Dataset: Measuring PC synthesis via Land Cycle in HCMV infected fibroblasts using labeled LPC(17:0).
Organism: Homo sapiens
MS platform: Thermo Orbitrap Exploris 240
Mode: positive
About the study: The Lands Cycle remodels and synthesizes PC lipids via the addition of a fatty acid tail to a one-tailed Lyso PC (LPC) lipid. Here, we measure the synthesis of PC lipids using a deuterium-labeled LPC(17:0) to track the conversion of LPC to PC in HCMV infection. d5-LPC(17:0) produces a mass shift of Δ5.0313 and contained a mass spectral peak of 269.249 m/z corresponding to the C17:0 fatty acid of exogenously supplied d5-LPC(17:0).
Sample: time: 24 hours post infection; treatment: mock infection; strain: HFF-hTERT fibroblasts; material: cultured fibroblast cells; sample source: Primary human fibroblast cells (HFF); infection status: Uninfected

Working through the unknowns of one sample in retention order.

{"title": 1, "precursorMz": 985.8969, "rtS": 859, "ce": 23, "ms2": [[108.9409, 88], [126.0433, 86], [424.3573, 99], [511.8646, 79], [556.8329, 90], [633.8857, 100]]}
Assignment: Best ion formula, uncertain: C63H118NO6+. What was isolated is the M+1 isotope of that ion.

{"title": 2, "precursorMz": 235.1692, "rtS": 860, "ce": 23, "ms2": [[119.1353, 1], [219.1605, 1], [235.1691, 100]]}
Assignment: Best ion formula, uncertain: C15H23O2+. A better scan would help confirm this.

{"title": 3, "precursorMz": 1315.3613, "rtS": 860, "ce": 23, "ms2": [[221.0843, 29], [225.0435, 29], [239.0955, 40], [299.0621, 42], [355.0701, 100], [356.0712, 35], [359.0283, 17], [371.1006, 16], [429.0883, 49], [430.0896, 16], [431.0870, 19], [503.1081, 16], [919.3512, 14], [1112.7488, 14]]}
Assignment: Likely siloxane background ion. The spectrum may be mixed.

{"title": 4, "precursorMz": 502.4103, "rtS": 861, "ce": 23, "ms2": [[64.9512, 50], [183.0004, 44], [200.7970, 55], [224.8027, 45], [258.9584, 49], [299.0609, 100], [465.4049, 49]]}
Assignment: Likely siloxane background ion. A better scan would help confirm this. The spectrum may be mixed.

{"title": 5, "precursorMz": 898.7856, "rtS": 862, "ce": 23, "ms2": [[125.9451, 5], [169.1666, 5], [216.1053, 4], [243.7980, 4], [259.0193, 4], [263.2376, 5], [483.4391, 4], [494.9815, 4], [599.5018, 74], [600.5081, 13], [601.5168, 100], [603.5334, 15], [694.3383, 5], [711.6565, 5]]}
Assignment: Ion formula C57H104NO6+; adduct and structure open.

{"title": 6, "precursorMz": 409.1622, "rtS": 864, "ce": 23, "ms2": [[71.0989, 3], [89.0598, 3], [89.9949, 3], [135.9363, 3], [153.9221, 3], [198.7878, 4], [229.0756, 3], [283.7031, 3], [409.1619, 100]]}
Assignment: Best ion formula, uncertain: C22H26NaO6+. Another ion of the same compound would help confirm this.

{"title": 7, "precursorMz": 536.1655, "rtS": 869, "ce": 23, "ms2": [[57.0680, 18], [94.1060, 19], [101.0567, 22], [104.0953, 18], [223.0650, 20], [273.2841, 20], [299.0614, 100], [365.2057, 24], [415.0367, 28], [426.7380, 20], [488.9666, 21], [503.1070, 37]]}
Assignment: Likely siloxane background ion. A better scan would help confirm this. The spectrum may be mixed.

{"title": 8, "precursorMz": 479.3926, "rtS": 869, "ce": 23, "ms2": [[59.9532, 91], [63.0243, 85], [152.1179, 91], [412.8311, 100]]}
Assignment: Best ion formula, uncertain: C29H52NO4+. What was isolated is the M+1 isotope of that ion. The spectrum may be mixed.

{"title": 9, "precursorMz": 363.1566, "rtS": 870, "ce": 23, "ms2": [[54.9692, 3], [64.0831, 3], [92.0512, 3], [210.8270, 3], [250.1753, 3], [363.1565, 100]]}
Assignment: Best ion formula, uncertain: C21H24NaO4+. Another ion of the same compound would help confirm this.

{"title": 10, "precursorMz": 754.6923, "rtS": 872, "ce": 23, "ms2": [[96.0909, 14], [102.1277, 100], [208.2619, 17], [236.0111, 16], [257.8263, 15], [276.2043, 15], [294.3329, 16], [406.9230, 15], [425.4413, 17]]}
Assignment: Best ion formula, uncertain: C46H92NO6+.

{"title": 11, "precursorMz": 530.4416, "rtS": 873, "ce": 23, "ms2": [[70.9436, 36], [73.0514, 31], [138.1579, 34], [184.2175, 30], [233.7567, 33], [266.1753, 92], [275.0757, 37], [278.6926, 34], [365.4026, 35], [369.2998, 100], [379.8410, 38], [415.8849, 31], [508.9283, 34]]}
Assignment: Best ion formula, uncertain: C30H60NO6+. A better scan would help confirm this.

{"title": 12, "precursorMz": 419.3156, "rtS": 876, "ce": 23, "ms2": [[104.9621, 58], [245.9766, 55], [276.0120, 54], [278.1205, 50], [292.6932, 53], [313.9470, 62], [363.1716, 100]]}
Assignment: Best ion formula, uncertain: C26H43O4+. A better scan would help confirm this. Some main peaks are unassigned, so the spectrum may be mixed.

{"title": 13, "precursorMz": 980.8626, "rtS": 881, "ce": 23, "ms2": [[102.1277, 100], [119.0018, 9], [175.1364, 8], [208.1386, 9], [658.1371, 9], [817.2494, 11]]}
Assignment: Ion formula C63H114NO6+; adduct and structure open. A better scan would help confirm this.

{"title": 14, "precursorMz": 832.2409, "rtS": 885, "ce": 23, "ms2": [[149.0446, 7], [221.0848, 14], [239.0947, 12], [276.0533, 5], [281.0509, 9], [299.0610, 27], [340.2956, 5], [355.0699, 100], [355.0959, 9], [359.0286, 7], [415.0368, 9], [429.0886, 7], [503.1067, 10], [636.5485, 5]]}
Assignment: Likely siloxane background ion.

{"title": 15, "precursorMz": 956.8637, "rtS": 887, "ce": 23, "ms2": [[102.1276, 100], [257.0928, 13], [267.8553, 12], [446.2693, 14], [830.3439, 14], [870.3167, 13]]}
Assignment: Best ion formula, uncertain: C61H114NO6+.

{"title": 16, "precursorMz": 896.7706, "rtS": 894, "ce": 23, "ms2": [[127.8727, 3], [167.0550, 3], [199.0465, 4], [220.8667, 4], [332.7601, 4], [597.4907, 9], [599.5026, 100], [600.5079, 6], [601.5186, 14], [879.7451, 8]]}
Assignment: Best ion formula, uncertain: C55H103NNaO6+. Another ion of the same compound would help confirm this.
Assigned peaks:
  599.5026 C39H67O4+
  601.5186 C39H69O4+

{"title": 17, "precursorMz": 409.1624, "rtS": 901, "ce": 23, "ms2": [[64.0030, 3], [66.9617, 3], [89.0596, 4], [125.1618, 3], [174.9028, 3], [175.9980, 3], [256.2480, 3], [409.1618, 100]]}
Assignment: Best ion formula, uncertain: C22H26NaO6+. Another ion of the same compound would help confirm this.

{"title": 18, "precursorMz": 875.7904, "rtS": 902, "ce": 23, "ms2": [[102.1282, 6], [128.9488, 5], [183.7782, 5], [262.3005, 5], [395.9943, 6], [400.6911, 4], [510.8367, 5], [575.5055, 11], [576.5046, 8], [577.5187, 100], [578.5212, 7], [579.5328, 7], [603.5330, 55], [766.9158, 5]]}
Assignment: Best ion formula, uncertain: C55H104NO6+.

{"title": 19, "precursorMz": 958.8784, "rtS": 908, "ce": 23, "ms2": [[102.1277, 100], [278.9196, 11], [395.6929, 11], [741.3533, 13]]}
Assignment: Best ion formula, uncertain: C61H116NO6+. A better scan would help confirm this.

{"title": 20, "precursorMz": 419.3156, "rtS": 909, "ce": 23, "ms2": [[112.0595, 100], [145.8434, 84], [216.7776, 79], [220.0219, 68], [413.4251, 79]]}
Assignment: Best ion formula, uncertain: C26H43O4+. A better scan would help confirm this. Some main peaks are unassigned, so the spectrum may be mixed.

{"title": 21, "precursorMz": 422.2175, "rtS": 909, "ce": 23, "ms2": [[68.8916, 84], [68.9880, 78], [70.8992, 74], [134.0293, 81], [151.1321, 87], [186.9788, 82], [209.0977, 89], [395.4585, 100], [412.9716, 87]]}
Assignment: Best ion formula, uncertain: C22H32NO7+. Another ion of the same compound would help confirm this. Some main peaks are unassigned, so the spectrum may be mixed.

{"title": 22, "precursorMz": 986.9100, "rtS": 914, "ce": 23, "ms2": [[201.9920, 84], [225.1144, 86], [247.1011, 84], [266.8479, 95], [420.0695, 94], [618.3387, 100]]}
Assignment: Best ion formula, uncertain: C63H120NO6+. A better scan would help confirm this. Some main peaks are unassigned, so the spectrum may be mixed.

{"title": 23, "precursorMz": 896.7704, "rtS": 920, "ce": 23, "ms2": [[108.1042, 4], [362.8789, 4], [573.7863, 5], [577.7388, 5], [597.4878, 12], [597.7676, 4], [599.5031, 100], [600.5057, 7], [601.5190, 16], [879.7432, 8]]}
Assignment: Best ion formula, uncertain: C57H102NO6+.
Assigned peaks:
  597.4878 C39H65O4+
  599.5031 C39H67O4+
  601.5190 C39H69O4+
  879.7432 C57H99O6+ loss of NH3

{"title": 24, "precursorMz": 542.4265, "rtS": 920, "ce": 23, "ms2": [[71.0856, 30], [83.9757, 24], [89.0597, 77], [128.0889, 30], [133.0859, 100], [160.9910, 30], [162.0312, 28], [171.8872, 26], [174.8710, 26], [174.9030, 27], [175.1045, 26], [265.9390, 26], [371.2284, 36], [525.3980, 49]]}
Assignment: Likely formula C27H56O9 ([M+NH4]+, ion C27H60NO9+). Class: Organooxygen compounds. A better scan would help confirm this.
Ranked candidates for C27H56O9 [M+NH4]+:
  0.45 CCCCCCCCCCCOCCOCCOCCOCCOCCOCCOCCOCCO
  0.55 something else
Assigned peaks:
  71.0856 C5H11+
  89.0597 C4H9O2+
  133.0859 C6H13O3+
  371.2284 C16H35O9+
  525.3980 C27H57O9+ loss of NH3

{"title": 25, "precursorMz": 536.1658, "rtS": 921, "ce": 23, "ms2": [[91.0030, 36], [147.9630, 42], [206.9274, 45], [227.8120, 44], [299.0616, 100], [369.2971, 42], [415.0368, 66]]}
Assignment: Likely siloxane background ion. A better scan would help confirm this.

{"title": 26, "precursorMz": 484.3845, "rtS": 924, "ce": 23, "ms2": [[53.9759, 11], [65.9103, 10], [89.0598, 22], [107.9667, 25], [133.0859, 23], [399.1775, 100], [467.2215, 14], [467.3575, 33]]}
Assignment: Likely formula C24H50O8 ([M+NH4]+, ion C24H54NO8+). The spectrum may be mixed.

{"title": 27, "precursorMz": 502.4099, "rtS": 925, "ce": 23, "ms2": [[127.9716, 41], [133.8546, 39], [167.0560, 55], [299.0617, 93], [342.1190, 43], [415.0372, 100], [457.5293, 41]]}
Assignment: Likely siloxane background ion. A better scan would help confirm this. The spectrum may be mixed.

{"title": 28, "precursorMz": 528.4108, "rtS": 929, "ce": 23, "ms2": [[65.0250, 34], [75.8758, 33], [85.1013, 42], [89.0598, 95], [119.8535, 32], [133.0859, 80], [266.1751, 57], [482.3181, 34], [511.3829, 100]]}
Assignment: Best ion formula, uncertain: C26H58NO9+.
Assigned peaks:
  85.1013 C6H13+
  89.0598 C4H9O2+
  133.0859 C6H13O3+
  266.1751 C15H24NO3+
  511.3829 C26H55O9+ loss of NH3

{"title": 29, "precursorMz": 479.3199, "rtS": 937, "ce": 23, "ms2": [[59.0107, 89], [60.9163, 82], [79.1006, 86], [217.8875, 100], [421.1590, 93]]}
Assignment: Best ion formula, uncertain: C27H44NO6+. What was isolated is the M+1 isotope of that ion.
